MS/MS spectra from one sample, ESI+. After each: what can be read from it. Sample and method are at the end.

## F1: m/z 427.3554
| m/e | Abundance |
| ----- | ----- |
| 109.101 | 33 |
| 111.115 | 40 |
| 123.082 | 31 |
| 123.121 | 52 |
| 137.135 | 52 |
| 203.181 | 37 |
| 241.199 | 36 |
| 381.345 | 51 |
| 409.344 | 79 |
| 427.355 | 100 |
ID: Tentative composition C29H47O2+. This scan alone may not settle the call. Much of the strong signal is not assigned to this ion. Observed at 493 s.

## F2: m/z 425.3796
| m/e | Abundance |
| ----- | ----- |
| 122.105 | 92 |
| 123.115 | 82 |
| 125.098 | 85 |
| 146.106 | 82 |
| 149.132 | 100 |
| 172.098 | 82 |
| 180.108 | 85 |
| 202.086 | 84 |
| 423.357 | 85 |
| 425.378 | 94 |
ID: Tentative composition C30H49O+. Much of the strong signal is not assigned to this ion. Observed at 543 s.

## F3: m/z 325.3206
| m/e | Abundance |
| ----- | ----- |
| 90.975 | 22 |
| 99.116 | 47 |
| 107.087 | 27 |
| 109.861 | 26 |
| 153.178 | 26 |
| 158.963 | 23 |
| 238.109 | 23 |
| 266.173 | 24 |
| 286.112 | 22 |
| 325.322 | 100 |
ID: Small ions: 107.087 C8H11+, 99.116 C7H15+. Observed at 555 s.

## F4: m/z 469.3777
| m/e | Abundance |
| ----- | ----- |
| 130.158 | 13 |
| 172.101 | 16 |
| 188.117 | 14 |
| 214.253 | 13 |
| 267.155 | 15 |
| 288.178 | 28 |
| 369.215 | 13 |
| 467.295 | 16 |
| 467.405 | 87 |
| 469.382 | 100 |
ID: Small ions: 130.158 C8H20N+. Observed at 583 s.

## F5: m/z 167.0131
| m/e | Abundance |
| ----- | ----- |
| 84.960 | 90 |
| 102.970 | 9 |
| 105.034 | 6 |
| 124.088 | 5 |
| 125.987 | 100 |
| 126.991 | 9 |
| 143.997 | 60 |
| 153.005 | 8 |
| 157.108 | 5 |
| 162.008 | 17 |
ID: Likely inorganic or metal-containing ion. (p = 0.80). Observed at 601 s.

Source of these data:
Sample origin: Homo sapiens
MS platform: maXis (Bruker Daltonics maXis series)
Preparation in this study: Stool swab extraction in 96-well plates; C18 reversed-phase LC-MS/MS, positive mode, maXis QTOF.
Material: human stool
Title: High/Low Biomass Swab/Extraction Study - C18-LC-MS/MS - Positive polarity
Keywords: HighBiomass, LowBiomass
